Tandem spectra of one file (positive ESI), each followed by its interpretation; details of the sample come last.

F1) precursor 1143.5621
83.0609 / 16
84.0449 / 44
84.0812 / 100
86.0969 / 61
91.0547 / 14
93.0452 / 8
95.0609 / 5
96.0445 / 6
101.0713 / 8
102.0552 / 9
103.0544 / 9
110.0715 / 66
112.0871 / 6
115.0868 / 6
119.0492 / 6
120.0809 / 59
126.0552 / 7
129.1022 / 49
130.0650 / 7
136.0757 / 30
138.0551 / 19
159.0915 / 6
Low-mass fragments fit 159.0915 C10H11N2+, 138.0551 C7H8NO2+, 130.0650 C9H8N+, 126.0552 C6H8NO2+, 120.0809 C8H10N+, 115.0868 C5H11N2O+, 112.0871 C5H10N3+, 110.0715 C5H8N3+, 103.0544 C8H7+, 102.0552 C4H8NO2+, 101.0713 C4H9N2O+, 96.0445 C5H6NO+, 95.0609 C5H7N2+, 93.0452 C5H5N2+, 91.0547 C7H7+, 86.0969 C5H12N+, 84.0812 C5H10N+, 84.0449 C4H6NO+, 83.0609 C4H7N2+. No confident formula. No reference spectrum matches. It comes off at 365 s.

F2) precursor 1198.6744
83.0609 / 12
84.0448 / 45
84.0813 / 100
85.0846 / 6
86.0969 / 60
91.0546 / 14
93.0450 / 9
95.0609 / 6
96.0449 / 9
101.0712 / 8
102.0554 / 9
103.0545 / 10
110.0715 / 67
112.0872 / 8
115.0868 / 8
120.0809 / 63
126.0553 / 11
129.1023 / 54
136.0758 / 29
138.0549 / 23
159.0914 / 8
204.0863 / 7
Low-mass fragments fit 159.0914 C10H11N2+, 129.1023 C6H13N2O+, 126.0553 C6H8NO2+, 120.0809 C8H10N+, 115.0868 C5H11N2O+, 112.0872 C5H10N3+, 110.0715 C5H8N3+, 103.0545 C8H7+, 102.0554 C4H8NO2+, 101.0712 C4H9N2O+, 96.0449 C5H6NO+, 95.0609 C5H7N2+, 93.0450 C5H5N2+, 91.0546 C7H7+, 86.0969 C5H12N+, 84.0813 C5H10N+, 84.0448 C4H6NO+, 83.0609 C4H7N2+. No confident formula. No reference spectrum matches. It comes off at 365 s.

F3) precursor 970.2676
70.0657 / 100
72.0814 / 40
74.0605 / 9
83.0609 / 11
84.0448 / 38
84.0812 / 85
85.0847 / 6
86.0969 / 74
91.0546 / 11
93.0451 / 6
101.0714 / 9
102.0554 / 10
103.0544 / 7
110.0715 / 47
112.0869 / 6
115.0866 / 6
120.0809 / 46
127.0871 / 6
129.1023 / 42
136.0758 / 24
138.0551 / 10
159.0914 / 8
Low-mass fragments fit 159.0914 C10H11N2+, 138.0551 C7H8NO2+, 136.0758 C8H10NO+, 127.0871 C6H11N2O+, 120.0809 C8H10N+, 115.0866 C5H11N2O+, 112.0869 C5H10N3+, 110.0715 C5H8N3+, 103.0544 C8H7+, 102.0554 C4H8NO2+, 101.0714 C4H9N2O+, 93.0451 C5H5N2+, 91.0546 C7H7+, 86.0969 C5H12N+, 84.0812 C5H10N+, 84.0448 C4H6NO+, 83.0609 C4H7N2+, 74.0605 C3H8NO+, 72.0814 C4H10N+, 70.0657 C4H8N+. No confident formula. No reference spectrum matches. It comes off at 366 s.

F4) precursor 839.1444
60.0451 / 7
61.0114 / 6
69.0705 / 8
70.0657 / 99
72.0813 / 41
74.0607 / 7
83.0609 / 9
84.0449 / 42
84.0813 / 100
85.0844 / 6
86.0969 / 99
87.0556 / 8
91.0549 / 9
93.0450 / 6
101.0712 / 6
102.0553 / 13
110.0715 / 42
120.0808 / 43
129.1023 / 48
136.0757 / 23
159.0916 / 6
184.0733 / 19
Low-mass fragments fit 159.0916 C10H11N2+, 120.0808 C8H10N+, 110.0715 C5H8N3+, 102.0553 C4H8NO2+, 101.0712 C4H9N2O+, 93.0450 C5H5N2+, 91.0549 C7H7+, 87.0556 C3H7N2O+, 86.0969 C5H12N+, 84.0813 C5H10N+, 84.0449 C4H6NO+, 83.0609 C4H7N2+, 74.0607 C3H8NO+, 72.0813 C4H10N+, 70.0657 C4H8N+, 69.0705 C5H9+, 60.0451 C2H6NO+. No confident formula. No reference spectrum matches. It comes off at 367 s.

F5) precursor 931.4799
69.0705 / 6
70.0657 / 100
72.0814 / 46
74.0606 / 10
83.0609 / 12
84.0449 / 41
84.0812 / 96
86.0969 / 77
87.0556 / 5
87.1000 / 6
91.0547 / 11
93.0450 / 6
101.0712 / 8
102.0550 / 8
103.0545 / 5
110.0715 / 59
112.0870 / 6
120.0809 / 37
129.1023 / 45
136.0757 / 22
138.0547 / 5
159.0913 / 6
Low-mass fragments fit 129.1023 C6H13N2O+, 120.0809 C8H10N+, 112.0870 C5H10N3+, 110.0715 C5H8N3+, 103.0545 C8H7+, 102.0550 C4H8NO2+, 101.0712 C4H9N2O+, 93.0450 C5H5N2+, 91.0547 C7H7+, 87.0556 C3H7N2O+, 86.0969 C5H12N+, 84.0812 C5H10N+, 84.0449 C4H6NO+, 83.0609 C4H7N2+, 74.0606 C3H8NO+, 72.0814 C4H10N+, 70.0657 C4H8N+, 69.0705 C5H9+. No confident formula. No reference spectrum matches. It comes off at 367 s.

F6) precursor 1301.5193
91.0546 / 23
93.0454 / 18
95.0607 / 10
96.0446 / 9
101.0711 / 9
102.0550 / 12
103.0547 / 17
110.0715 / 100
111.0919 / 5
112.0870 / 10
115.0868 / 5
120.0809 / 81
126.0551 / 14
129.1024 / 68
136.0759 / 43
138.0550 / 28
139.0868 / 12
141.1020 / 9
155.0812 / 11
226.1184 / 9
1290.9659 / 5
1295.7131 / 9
Low-mass fragments fit 139.0868 C7H11N2O+, 136.0759 C8H10NO+, 129.1024 C6H13N2O+, 126.0551 C6H8NO2+, 120.0809 C8H10N+, 112.0870 C5H10N3+, 110.0715 C5H8N3+, 103.0547 C8H7+, 102.0550 C4H8NO2+, 101.0711 C4H9N2O+, 96.0446 C5H6NO+, 95.0607 C5H7N2+, 93.0454 C5H5N2+, 91.0546 C7H7+. No confident formula. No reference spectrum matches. It comes off at 370 s.

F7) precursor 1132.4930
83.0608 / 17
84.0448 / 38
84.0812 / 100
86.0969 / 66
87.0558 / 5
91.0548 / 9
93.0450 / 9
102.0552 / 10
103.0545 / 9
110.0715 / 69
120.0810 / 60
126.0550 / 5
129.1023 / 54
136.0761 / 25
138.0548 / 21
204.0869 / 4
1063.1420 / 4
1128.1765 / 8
Low-mass fragments fit 136.0761 C8H10NO+, 120.0810 C8H10N+, 110.0715 C5H8N3+, 103.0545 C8H7+, 102.0552 C4H8NO2+, 93.0450 C5H5N2+, 91.0548 C7H7+, 86.0969 C5H12N+, 84.0812 C5H10N+, 84.0448 C4H6NO+, 83.0608 C4H7N2+. No confident formula. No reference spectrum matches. It comes off at 373 s.

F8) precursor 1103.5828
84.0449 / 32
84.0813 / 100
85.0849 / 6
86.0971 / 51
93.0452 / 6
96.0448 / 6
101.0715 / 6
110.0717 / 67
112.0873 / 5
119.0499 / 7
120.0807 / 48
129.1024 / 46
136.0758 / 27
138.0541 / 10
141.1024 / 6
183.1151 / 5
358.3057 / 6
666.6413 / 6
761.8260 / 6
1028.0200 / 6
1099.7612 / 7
Low-mass fragments fit 141.1024 C7H13N2O+, 136.0758 C8H10NO+, 129.1024 C6H13N2O+, 120.0807 C8H10N+, 110.0717 C5H8N3+, 101.0715 C4H9N2O+, 96.0448 C5H6NO+, 93.0452 C5H5N2+, 86.0971 C5H12N+, 84.0813 C5H10N+, 84.0449 C4H6NO+. No confident formula. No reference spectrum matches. It comes off at 376 s.

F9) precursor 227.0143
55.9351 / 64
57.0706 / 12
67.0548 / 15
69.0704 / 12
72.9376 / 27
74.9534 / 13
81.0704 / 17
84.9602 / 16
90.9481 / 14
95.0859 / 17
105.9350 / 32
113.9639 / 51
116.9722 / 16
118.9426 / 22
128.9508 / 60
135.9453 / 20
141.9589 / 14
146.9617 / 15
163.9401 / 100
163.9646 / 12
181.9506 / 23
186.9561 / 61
Reads as inorganic or metal-containing ion. Estimated probability 0.80. It comes off at 379 s.

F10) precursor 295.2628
55.0550 / 42 (C4H7+)
57.0706 / 28 (C4H9+)
67.0548 / 54 (C5H7+)
69.0705 / 69 (C5H9+)
81.0704 / 62 (C6H9+)
83.0860 / 55 (C6H11+)
93.0703 / 30 (C7H9+)
95.0859 / 60 (C7H11+)
97.1016 / 38 (C7H13+)
107.0858 / 25 (C8H11+)
109.1015 / 37 (C8H13+)
119.0857 / 19 (C9H11+)
121.1011 / 26 (C9H13+)
133.1010 / 21 (C10H13+)
135.1170 / 19 (C10H15+)
188.8959 / 30
214.8957 / 19
216.8908 / 100
244.8855 / 60
245.2255 / 35
263.2366 / 43 (C18H31O+)
272.8804 / 82
The ion is C19H35O2+. Estimated probability 0.99. It comes off at 432 s.

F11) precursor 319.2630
67.0549 / 47 (C5H7+)
69.0705 / 19 (C5H9+)
79.0548 / 23 (C6H7+)
81.0705 / 51 (C6H9+)
84.9602 / 21
91.0546 / 22 (C7H7+)
93.0704 / 44 (C7H9+)
95.0860 / 44 (C7H11+)
105.0703 / 27 (C8H9+)
107.0857 / 26 (C8H11+)
109.1016 / 17 (C8H13+)
119.0856 / 21 (C9H11+)
121.1012 / 45 (C9H13+)
133.1009 / 24 (C10H13+)
135.1167 / 10 (C10H15+)
147.1166 / 20 (C11H15+)
198.8533 / 18
250.8780 / 11
287.2357 / 21
294.8668 / 25
296.8600 / 20
319.2626 / 100 (precursor)
A weak lead: FA 20:3;O methyl ester, C21H36O3, [M+H-H2O]+. Estimated probability 0.70. It comes off at 442 s.

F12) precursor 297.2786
55.0550 / 60 (C4H7+)
57.0706 / 66 (C4H9+)
67.0549 / 48 (C5H7+)
69.0705 / 96 (C5H9+)
71.0861 / 36 (C5H11+)
79.0549 / 25 (C6H7+)
81.0704 / 74 (C6H9+)
83.0860 / 64 (C6H11+)
93.0704 / 36 (C7H9+)
95.0859 / 79 (C7H11+)
97.1015 / 50 (C7H13+)
107.0859 / 28 (C8H11+)
109.1015 / 29 (C8H13+)
121.1013 / 30 (C9H13+)
135.1168 / 31 (C10H15+)
188.8960 / 33
216.8907 / 100
234.9013 / 21
244.8855 / 61
247.2416 / 36
265.2517 / 28
272.8807 / 80
The ion is C19H37O2+. Estimated probability 0.93. It comes off at 449 s.

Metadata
Sample origin: Mus musculus
Instrument: Q Exactive
Preparation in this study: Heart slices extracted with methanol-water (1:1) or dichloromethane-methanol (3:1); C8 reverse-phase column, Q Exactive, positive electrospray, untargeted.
Material: heart slices
Method: C8 column, positive mode, Q Exactive
Latitude and longitude as deposited: 35.19 N, 97.44 W
Extract: methanol-water (1:1)
Dataset: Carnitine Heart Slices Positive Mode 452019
